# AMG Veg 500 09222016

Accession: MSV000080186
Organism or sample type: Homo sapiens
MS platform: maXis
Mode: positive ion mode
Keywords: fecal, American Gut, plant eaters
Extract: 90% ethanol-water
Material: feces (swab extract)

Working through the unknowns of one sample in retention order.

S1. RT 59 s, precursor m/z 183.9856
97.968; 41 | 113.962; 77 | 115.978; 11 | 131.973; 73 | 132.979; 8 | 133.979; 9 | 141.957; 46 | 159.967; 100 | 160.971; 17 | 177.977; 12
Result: Likely inorganic or metal-containing ion. Confidence 0.80.

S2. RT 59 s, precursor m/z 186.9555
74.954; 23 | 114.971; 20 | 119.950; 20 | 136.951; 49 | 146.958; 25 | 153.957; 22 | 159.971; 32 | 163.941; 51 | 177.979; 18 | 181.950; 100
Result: Likely inorganic or metal-containing ion. Confidence 0.80.

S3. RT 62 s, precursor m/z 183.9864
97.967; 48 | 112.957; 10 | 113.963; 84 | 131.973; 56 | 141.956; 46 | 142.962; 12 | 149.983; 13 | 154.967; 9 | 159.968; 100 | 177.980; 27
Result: Likely inorganic or metal-containing ion. Confidence 0.80.

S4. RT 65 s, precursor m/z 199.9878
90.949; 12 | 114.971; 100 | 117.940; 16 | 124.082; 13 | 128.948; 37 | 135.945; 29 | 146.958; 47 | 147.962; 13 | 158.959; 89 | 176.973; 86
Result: Likely inorganic or metal-containing ion. Confidence 0.80.

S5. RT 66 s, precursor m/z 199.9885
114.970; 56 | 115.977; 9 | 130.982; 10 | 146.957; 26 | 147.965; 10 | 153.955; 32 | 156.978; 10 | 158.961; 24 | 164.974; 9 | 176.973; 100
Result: Likely inorganic or metal-containing ion. Confidence 0.80.

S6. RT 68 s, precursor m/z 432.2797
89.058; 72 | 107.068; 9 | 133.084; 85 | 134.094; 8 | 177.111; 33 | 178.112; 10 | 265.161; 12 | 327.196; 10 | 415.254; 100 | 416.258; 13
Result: Formula: undetermined. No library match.

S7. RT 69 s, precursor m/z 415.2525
87.043; 5 "C4H7O2+" | 89.059; 100 "C4H9O2+" | 90.062; 5 | 131.070; 6 | 133.085; 78 "C6H13O3+" | 134.087; 4 | 175.094; 7 "C8H15O4+" | 177.111; 31 "C8H17O4+" | 371.236; 7 | 415.252; 14 "precursor"
Result: [M+H]+ of C18H38O10; best candidate, uncertain: Nonaethylene glycol, OCCOCCOCCOCCOCCOCCOCCOCCOCCO. Confidence 0.52.
Candidates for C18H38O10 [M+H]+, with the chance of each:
  0.52 Nonaethylene glycol, OCCOCCOCCOCCOCCOCCOCCOCCOCCO
  0.48 other

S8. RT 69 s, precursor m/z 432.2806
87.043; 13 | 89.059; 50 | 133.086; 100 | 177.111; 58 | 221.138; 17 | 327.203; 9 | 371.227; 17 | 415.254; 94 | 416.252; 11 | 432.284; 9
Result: Formula: undetermined. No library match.

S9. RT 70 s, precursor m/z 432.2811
89.059; 47 "C4H9O2+" | 90.060; 8 | 133.085; 100 "C6H13O3+" | 135.092; 5 | 177.111; 36 "C8H17O4+" | 221.125; 6 | 284.822; 6 | 327.202; 8 | 415.255; 82 | 416.264; 11
Result: Ion formula probably C18H42NO10+. This spectrum alone may not be enough to confirm it. Confidence 0.54.
Candidates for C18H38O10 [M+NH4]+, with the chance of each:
  0.35 Nonaethylene glycol, OCCOCCOCCOCCOCCOCCOCCOCCOCCO
  0.65 other

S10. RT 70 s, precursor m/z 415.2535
89.059; 100 "C4H9O2+ (*CCOCCO)" | 133.084; 79 "C6H13O3+ (*CCOCCOCCO)" | 135.102; 14 | 177.109; 61 | 187.073; 8 "C12H11O2+" | 205.110; 9 | 221.140; 9 | 221.958; 8 | 373.048; 8 | 415.248; 23 "precursor"
Result: Likely Nonaethylene glycol, OCCOCCOCCOCCOCCOCCOCCOCCOCCO (C18H38O10, [M+H]+). Likely class: Organooxygen compounds. Confidence 0.82.
Candidates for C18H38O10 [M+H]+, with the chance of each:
  0.82 Nonaethylene glycol, OCCOCCOCCOCCOCCOCCOCCOCCOCCO
  0.04 OCCOCCOCCOCC(COCCO)COCCOCCOCCO
  0.14 other

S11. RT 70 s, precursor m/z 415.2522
89.058; 100 "C4H9O2+ (*CCOCCO)" | 91.076; 7 | 107.069; 8 "C4H11O3+ (*OCCOCCO)" | 133.086; 64 | 177.113; 29 | 212.016; 6 | 239.148; 8 "C10H23O6+ (*OCCOCCOCCOCCOCCO)" | 327.213; 7 | 331.813; 6 | 415.255; 9 "precursor"
Result: Likely Nonaethylene glycol, OCCOCCOCCOCCOCCOCCOCCOCCOCCO (C18H38O10, [M+H]+). This scan alone may not settle the call. Confidence 0.75.
Candidates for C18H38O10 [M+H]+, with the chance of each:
  0.75 Nonaethylene glycol, OCCOCCOCCOCCOCCOCCOCCOCCOCCO
  0.25 other

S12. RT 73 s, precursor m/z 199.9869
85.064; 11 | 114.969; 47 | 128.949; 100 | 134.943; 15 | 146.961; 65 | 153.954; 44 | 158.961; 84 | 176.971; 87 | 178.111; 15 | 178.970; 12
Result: Likely inorganic or metal-containing ion. Confidence 0.80.

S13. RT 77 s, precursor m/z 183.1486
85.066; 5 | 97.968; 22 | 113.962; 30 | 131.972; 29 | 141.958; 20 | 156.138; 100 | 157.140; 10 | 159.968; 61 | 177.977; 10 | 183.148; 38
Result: C10H19N2O+; most likely C10H18N2O as [M+H]+. No structure assigned. Much of the strong signal is not assigned to this ion.

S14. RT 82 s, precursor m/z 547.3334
89.059; 78 "C4H9O2+ (*CCOCCO)" | 90.061; 10 | 107.070; 9 "C4H11O3+ (*OCCOCCO)" | 133.085; 69 "C6H13O3+ (*CCOCCOCCO)" | 177.111; 100 "C8H17O4+ (*CCOCCOCCOCCO)" | 265.144; 12 | 283.192; 8 | 365.134; 11 | 385.855; 9 | 547.328; 13 "precursor"
Result: Likely dodecaethylene glycol, OCCOCCOCCOCCOCCOCCOCCOCCOCCOCCOCCOCCO (C24H50O13, [M+H]+). Likely class: Organooxygen compounds. Confidence 0.83.
Candidates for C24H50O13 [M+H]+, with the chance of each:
  0.83 dodecaethylene glycol, OCCOCCOCCOCCOCCOCCOCCOCCOCCOCCOCCOCCO
  0.17 other

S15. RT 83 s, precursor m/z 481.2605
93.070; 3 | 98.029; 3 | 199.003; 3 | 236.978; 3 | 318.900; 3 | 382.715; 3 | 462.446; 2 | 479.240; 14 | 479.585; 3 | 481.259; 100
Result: Ion formula probably C20H42NaO11+. This ion alone may not settle the call.

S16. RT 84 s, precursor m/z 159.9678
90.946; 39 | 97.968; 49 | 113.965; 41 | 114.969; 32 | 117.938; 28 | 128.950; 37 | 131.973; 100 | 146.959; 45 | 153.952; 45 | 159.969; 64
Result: Likely inorganic or metal-containing ion. Confidence 0.80.

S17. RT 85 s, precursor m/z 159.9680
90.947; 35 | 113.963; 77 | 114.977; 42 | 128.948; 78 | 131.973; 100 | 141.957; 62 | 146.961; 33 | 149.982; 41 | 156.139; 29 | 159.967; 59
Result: Likely inorganic or metal-containing ion. Confidence 0.80.

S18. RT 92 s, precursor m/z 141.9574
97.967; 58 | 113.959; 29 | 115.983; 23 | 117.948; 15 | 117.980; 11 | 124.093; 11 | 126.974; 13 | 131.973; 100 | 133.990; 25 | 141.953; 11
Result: Likely inorganic or metal-containing ion. Confidence 0.80.

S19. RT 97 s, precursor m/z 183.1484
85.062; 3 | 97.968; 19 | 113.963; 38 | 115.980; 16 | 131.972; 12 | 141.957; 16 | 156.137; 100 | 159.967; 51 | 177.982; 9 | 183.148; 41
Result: C10H19N2O+; most likely C10H18N2O as [M+H]+. No structure assigned. Much of the strong signal is not assigned to this ion.

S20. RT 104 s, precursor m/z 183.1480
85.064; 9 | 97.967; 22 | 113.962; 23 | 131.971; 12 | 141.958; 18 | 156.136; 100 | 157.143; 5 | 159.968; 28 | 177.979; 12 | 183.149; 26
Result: C10H19N2O+; most likely C10H18N2O as [M+H]+. No structure assigned.

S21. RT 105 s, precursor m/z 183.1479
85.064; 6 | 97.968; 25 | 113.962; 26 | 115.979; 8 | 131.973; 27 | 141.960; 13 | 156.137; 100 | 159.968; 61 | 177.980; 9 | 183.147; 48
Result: C10H19N2O+; most likely C10H18N2O as [M+H]+. No structure assigned. Much of the strong signal is not assigned to this ion.

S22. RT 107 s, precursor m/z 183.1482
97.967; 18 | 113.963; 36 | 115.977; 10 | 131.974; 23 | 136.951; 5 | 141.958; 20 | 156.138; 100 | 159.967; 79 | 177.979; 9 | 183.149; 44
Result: Likely inorganic or metal-containing ion. This scan alone may not settle the call. Confidence 0.63.

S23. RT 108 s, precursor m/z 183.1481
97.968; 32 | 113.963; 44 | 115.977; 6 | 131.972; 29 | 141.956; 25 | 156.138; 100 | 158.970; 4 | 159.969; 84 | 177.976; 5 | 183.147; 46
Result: C10H19N2O+; most likely C10H18N2O as [M+H]+. No structure assigned. Much of the strong signal is not assigned to this ion.

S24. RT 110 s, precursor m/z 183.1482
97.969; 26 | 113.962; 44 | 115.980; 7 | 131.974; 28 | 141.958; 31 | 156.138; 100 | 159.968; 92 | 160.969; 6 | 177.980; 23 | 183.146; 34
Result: C10H19N2O+; most likely C10H18N2O as [M+H]+. No structure assigned. Much of the strong signal is not assigned to this ion.

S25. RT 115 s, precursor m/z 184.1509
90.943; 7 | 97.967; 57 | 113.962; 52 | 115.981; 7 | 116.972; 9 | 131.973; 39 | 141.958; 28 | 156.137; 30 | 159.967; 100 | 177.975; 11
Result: Likely inorganic or metal-containing ion. Confidence 0.80.

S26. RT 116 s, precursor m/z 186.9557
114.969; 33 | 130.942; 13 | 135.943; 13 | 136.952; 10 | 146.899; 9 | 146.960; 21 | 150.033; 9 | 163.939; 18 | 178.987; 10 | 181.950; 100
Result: Likely inorganic or metal-containing ion. Confidence 0.80.

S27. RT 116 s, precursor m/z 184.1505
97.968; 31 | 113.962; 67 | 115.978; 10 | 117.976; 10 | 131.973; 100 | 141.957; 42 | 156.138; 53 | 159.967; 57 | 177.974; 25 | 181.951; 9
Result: Likely inorganic or metal-containing ion. Confidence 0.80.

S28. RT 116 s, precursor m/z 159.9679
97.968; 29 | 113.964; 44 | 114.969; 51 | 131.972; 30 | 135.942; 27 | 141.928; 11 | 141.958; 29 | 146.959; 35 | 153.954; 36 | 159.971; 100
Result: Likely inorganic or metal-containing ion. Confidence 0.80.

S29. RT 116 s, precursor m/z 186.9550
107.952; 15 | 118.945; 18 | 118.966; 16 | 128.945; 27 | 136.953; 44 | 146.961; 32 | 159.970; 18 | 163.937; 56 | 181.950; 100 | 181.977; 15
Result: Likely inorganic or metal-containing ion. Confidence 0.65.

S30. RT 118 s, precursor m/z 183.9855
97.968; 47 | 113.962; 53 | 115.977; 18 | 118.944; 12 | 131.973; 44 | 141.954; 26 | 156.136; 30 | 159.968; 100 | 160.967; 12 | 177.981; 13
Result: Likely inorganic or metal-containing ion. Confidence 0.80.
